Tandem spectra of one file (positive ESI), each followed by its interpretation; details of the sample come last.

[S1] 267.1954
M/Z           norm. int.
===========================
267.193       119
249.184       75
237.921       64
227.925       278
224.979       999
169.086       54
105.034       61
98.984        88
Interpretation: Best ion formula, uncertain: C16H27O3+. Some main peaks are unassigned, so the spectrum may be mixed. RT = 380 s

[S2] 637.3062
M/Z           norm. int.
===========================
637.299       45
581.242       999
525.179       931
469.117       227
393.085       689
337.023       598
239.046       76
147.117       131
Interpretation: Best ion formula, uncertain: C33H51O8P2+. RT = 189 s.
Chance of each structure for C33H50O8P2 [M+H]+: CC(C)(C)c1ccc(OP2(=O)OCC3(CO2)COP(=O)(Oc2ccc(C(C)(C)C)cc2C(C)(C)C)OC3)c(C(C)(C)C)c1 (0.28) | not listed (0.72)
Peaks: 147.117: C11H15+ | 239.046: C11H12O4P+ | 337.023: C11H15O8P2+ | 393.085: C15H23O8P2+ | 469.117: C21H27O8P2+ | 525.179: C25H35O8P2+ | 581.242: C29H43O8P2+ loss of C4H8 | 637.299: precursor

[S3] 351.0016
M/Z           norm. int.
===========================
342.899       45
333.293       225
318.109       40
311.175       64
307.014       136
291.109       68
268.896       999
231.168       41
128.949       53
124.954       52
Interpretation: Reads as salt cluster ion (C8H12O8Na5+). This scan alone may not settle the call. RT = 205 s

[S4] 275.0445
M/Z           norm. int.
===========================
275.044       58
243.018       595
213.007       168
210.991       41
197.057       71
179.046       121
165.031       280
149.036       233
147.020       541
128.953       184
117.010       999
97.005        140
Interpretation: Reads as calcium adduct ion (CaC10H14NO4Na+). RT = 234 s

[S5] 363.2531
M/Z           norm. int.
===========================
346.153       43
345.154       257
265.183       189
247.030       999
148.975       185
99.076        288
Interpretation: Best ion formula, uncertain: C22H35O4+. Some main peaks are unassigned, so the spectrum may be mixed. RT = 489 s

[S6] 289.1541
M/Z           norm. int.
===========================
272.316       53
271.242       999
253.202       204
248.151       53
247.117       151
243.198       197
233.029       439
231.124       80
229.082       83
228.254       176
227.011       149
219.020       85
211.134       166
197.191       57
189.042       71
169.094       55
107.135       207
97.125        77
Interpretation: The ion is C12H27NaO4P+. Another ion of the same compound would help confirm this. RT = 754 s

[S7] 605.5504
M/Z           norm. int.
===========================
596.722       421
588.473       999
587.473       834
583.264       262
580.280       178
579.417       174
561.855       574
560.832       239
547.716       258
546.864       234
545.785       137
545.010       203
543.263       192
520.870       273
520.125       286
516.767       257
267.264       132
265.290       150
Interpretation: The ion is C39H73O4+. This scan alone may not settle the call. Some main peaks are unassigned, so the spectrum may be mixed. RT = 314 s

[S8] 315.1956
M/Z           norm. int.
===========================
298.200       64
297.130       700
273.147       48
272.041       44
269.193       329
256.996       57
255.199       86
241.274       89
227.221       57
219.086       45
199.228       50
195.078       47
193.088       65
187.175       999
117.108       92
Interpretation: The ion is C20H27O3+. This scan alone may not settle the call. Some main peaks are unassigned, so the spectrum may be mixed. RT = 545 s

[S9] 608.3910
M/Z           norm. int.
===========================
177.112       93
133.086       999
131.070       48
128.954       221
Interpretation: Low-mass fragments fit 133.086 C6H13O3+. Ranked ion formulas (unconfirmed): C30H59NO9P+, score 0.39. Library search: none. RT = 198 s

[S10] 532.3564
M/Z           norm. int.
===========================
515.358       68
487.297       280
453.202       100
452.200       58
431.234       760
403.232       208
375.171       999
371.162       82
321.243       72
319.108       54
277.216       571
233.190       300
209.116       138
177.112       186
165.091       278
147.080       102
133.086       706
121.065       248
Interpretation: Neutral losses: C2H7N to 487.297. Low-mass fragments fit 133.086 C6H13O3+. Formula: undetermined. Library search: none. RT = 747 s

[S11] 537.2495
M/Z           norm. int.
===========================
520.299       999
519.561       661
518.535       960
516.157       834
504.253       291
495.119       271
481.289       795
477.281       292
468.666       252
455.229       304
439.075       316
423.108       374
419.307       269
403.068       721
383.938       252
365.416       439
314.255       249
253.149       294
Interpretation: Likely siloxane background ion. This scan alone may not settle the call. RT = 692 s

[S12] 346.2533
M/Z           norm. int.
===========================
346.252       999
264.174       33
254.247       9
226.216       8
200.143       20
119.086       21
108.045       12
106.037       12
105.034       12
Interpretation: Ranked ion formulas (unconfirmed): C25H32N+, score 0.60. If C25H32N+: assigned ions: 264.174 C19H22N+, 200.143 C14H18N+, 119.086 C9H11+. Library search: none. RT = 514 s

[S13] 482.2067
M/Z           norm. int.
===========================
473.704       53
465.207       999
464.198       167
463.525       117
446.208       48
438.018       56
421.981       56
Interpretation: Ranked ion formulas (unconfirmed): C29H28N3O4+, score 0.49. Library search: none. RT = 474 s

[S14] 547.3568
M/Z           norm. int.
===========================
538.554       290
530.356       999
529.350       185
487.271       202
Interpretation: Ranked ion formulas (unconfirmed): C27H51N2O9+, score 0.36. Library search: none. RT = 751 s

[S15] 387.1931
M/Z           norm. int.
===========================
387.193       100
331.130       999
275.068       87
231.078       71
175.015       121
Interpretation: Best ion formula, uncertain: C21H27N2O5+. This scan alone may not settle the call. RT = 540 s.
Peaks: 275.068: C13H11N2O5+ | 331.130: C17H19N2O5+ loss of C4H8 | 387.193: precursor

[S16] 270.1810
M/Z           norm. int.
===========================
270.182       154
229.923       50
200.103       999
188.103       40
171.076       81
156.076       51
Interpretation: Ranked ion formulas (unconfirmed): C13H24N3O3+, score 0.78. If right, neutral C13H23N3O3, [M+H]+. If C13H24N3O3+: main product ions: 200.103 C8H14N3O3+, 188.103 C7H14N3O3+, 171.076 C7H11N2O3+, 156.076 C6H10N3O2+. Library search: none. RT = 303 s

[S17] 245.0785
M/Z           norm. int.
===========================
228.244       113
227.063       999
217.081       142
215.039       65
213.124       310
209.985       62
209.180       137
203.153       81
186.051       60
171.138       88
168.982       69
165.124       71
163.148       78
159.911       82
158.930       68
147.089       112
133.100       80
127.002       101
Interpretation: Low-mass fragments fit 127.002 C5H3O4+. Formula: undetermined. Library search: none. RT = 320 s

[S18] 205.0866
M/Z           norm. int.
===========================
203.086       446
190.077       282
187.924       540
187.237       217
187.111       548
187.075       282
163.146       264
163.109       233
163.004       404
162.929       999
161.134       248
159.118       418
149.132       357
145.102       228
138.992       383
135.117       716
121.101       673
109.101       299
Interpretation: Best ion formula, uncertain: C12H13O3+. The call may need more than this one scan. RT = 699 s

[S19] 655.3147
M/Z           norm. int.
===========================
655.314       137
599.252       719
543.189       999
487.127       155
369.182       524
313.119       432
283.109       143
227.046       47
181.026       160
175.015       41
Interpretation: Neutral losses: C4H8 to 599.252. Ranked ion formulas (unconfirmed): C40H44N2NaO5+, score 0.51. If right, neutral C40H44N2O5, [M+Na]+. If C40H44N2NaO5+: main product ions: 599.252 C36H36N2NaO5+, 543.189 C32H28N2NaO5+, 487.127 C28H20N2NaO5+, 227.046 C15H8NaO+, 181.026 C10H6NaO2+. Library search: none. RT = 181 s

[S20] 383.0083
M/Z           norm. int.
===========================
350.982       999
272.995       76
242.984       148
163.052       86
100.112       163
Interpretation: Neutral losses: CH4O to 350.982. Low-mass fragments fit 100.112 C6H14N+. Formula: undetermined. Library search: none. RT = 224 s

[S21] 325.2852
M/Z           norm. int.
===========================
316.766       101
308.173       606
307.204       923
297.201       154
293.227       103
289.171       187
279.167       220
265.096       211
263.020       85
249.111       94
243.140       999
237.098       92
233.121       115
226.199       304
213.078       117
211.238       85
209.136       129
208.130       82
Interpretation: The ion is C19H37N2O2+. This scan alone may not settle the call. RT = 329 s

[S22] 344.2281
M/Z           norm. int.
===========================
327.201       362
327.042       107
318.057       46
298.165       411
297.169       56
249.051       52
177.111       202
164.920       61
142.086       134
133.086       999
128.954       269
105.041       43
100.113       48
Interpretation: [M+NH4]+ of C14H30O8; a weak lead is heptaethylene glycol, OCCOCCOCCOCCOCCOCCOCCO or something close to it. RT = 229 s.
Chance of each structure for C14H30O8 [M+NH4]+: heptaethylene glycol, OCCOCCOCCOCCOCCOCCOCCO (0.33) | not listed (0.67)
Peaks: 133.086: C6H13O3+ | 177.111: C8H17O4+ | 327.201: C14H31O8+ loss of NH3

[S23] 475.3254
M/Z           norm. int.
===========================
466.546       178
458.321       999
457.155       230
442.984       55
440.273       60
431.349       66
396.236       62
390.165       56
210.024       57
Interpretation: C24H44N4NaO4+; most likely C24H44N4O4 as [M+Na]+. No structure assigned. Another ion of the same compound would help confirm this. RT = 228 s.
Peaks: 458.321: C24H43N4NaO3+•

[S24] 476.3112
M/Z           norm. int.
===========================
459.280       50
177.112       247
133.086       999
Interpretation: Low-mass fragments fit 133.086 C6H13O3+. Ranked ion formulas (unconfirmed): C26H42N3O5+, score 0.21. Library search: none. RT = 193 s

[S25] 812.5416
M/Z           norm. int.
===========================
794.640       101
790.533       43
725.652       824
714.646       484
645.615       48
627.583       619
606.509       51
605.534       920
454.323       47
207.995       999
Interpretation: Tentatively the lipid PS 36:1 (C42H80NO10P, [M+Na]+). RT = 485 s.
Peaks: 605.534: C35H73O7+ | 627.583: C39H80O3P+

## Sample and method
Sample origin: Homo sapiens
MS platform: LTQ Orbitrap Velos
Preparation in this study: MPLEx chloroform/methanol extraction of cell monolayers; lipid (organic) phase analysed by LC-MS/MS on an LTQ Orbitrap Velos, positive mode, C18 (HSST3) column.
Run details: strain: Calu-3; extract: MPLEx chloroform/methanol, organic phase (lipids); method: lipidomics LC-MS/MS, positive mode, C18 column, LTQ Orbitrap Velos; time: 7 h; material: cultured lung cells, lipid extract; treatment: mock infection
Project: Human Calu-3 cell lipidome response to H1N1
Tags: omics, lipidomics, H7N9
